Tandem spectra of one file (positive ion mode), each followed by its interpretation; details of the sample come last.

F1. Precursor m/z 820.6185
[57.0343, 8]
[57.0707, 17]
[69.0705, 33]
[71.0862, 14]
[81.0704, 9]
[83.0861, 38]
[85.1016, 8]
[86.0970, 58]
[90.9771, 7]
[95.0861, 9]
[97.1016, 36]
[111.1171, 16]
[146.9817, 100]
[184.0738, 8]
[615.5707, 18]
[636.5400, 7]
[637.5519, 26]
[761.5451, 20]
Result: Tentatively the lipid PC O-38:3 (C46H88NO7P, [M+Na]+). Retention 71.2 min.
Peak formulas, by exact mass: 761.5451 = C43H79NaO7P+ loss of C3H9N | 146.9817 = C2H5NaO4P+ | 111.1171 = C8H15+ | 97.1016 = C7H13+ | 95.0861 = C7H11+ | 86.0970 = C5H12N+ | 85.1016 = C6H13+ | 83.0861 = C6H11+ | 81.0704 = C6H9+ | 71.0862 = C5H11+ | 69.0705 = C5H9+ | 57.0707 = C4H9+ | 57.0343 = C3H5O+

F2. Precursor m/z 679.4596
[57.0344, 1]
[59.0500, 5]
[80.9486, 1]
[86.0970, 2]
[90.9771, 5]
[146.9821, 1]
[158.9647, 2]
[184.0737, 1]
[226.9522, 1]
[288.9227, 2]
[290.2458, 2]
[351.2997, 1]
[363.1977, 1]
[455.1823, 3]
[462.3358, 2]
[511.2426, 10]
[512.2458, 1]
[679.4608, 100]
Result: By mass alone: 86.0970 C5H12N+. Formula: undetermined. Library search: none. Retention 70.8 min.

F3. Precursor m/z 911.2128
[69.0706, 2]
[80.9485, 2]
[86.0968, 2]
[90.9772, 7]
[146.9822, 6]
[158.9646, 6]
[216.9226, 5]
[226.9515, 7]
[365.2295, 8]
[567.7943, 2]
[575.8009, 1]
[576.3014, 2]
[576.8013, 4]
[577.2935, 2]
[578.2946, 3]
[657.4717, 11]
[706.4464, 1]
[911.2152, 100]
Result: By mass alone: 86.0968 C5H12N+, 69.0706 C5H9+. Possible markers: 86.0968 (leucine or isoleucine immonium). Formula: undetermined. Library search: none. Retention 71.7 min.

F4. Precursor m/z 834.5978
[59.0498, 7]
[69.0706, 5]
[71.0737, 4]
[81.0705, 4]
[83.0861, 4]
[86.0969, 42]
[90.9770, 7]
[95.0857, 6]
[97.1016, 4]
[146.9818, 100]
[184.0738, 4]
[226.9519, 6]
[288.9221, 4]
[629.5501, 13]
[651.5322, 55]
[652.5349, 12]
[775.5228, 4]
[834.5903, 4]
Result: Likely formula C46H86NO8P ([M+Na]+, ion C46H86NNaO8P+). Likely class: Glycerophospholipids. Retention 71.1 min.
Peak formulas, by exact mass: 146.9818 = C2H5NaO4P+ | 97.1016 = C7H13+ | 95.0857 = C7H11+ | 86.0969 = C5H12N+ | 81.0705 = C6H9+ | 69.0706 = C5H9+ | 59.0498 = C3H7O+

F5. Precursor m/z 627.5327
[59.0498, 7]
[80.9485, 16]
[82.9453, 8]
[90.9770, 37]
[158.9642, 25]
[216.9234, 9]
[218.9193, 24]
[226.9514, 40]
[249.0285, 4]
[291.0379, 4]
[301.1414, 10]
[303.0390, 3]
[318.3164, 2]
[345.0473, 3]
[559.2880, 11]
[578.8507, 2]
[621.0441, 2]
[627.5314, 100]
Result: Reads as inorganic or metal-containing ion. Retention 71.9 min.

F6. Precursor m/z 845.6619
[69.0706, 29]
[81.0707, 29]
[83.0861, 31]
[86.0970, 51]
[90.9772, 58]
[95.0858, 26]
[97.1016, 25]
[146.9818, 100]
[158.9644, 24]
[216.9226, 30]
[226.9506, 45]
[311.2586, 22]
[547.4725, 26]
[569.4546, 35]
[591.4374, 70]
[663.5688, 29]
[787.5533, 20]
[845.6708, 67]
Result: By mass alone: 97.1016 C7H13+, 95.0858 C7H11+, 86.0970 C5H12N+, 83.0861 C6H11+, 81.0707 C6H9+, 69.0706 C5H9+. Possible markers: 86.0970 (leucine or isoleucine immonium). Formula: undetermined. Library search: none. Retention 72.4 min.

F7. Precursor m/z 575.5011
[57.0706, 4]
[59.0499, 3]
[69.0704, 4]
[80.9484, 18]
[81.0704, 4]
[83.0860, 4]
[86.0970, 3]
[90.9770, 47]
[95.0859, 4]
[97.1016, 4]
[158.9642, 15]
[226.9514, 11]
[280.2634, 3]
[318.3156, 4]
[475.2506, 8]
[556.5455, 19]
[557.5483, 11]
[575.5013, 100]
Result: By mass alone: 97.1016 C7H13+, 95.0859 C7H11+, 86.0970 C5H12N+, 83.0860 C6H11+, 81.0704 C6H9+, 69.0704 C5H9+, 59.0499 C3H7O+, 57.0706 C4H9+. Formula: undetermined. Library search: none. Retention 71.2 min.

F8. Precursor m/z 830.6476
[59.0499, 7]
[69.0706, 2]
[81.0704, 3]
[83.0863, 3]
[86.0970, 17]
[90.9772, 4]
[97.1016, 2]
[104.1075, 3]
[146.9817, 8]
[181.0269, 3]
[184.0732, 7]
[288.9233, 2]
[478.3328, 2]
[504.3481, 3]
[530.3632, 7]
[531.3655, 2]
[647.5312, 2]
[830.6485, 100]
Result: By mass alone: 104.1075 C5H14NO+, 97.1016 C7H13+, 86.0970 C5H12N+, 83.0863 C6H11+, 81.0704 C6H9+, 69.0706 C5H9+. Possible markers: 104.1075 (choline). Formula: undetermined. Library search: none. Retention 70.2 min.

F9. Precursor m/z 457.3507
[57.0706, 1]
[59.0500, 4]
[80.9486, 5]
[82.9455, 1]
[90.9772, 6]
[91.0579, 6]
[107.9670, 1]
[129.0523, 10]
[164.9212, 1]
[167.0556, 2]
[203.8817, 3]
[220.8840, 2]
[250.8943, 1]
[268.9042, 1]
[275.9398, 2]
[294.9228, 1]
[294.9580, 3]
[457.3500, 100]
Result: By mass alone: 57.0706 C4H9+. Formula: undetermined. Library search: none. Retention 71.7 min.

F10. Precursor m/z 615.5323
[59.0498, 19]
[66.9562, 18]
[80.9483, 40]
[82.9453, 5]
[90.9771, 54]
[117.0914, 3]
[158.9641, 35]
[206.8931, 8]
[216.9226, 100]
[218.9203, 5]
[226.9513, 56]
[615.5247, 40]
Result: Reads as inorganic or metal-containing ion. Retention 72.5 min.

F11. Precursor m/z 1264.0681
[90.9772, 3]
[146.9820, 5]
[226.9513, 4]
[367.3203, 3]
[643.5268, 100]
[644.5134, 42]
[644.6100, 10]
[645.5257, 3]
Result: Best ion formula, uncertain: C78H144NaO10+. Another ion of the same compound would help confirm this. Some main peaks are unassigned, so the spectrum may be mixed. Retention 72.0 min.

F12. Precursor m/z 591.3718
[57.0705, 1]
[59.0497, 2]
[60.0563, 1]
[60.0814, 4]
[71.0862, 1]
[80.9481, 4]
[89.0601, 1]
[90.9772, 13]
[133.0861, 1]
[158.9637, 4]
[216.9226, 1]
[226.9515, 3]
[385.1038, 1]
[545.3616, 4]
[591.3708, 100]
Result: By mass alone: 133.0861 C6H13O3+, 89.0601 C4H9O2+, 71.0862 C5H11+, 60.0814 C3H10N+, 59.0497 C3H7O+, 57.0705 C4H9+. Formula: undetermined. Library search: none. Retention 71.9 min.

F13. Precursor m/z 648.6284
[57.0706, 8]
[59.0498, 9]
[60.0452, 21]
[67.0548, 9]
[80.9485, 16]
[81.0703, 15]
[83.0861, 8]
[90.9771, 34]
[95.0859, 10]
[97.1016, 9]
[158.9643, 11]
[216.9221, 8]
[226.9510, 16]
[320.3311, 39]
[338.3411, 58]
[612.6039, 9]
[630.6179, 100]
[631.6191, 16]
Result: Likely formula C42H81NO3 ([M+H]+, ion C42H82NO3+). Likely class: Sphingolipids. Retention 72.2 min.
Peak formulas, by exact mass: 630.6179 = C42H80NO2+ loss of H2O | 320.3311 = C22H42N+ | 97.1016 = C7H13+ | 95.0859 = C7H11+ | 83.0861 = C6H11+ | 81.0703 = C6H9+ | 67.0548 = C5H7+ | 60.0452 = C2H6NO+ | 59.0498 = C3H7O+ | 57.0706 = C4H9+

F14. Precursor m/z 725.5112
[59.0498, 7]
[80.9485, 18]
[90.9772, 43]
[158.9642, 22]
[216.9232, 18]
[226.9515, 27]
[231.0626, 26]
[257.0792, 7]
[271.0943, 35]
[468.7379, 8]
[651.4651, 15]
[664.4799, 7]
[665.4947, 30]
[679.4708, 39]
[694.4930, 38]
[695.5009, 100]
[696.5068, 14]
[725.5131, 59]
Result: Neutral losses: C2H6O to 679.4708. By mass alone: 59.0498 C3H7O+. Formula: undetermined. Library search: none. Retention 72.1 min.

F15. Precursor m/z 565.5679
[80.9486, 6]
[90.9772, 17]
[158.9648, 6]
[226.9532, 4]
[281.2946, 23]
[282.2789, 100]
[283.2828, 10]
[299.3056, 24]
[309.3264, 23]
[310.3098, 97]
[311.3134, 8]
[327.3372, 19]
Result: Composition C36H73N2O2+; not identified further. Retention 70.6 min.

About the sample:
Organism: Bathymodiolus azoricus
Acquired on: Q Exactive
Study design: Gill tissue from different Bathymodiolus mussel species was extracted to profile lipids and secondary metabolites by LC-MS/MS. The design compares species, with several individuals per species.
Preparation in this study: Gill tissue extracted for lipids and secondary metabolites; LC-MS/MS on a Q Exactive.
Sample: material: gill tissue
Dataset: Bathymodiolus comp
MassIVE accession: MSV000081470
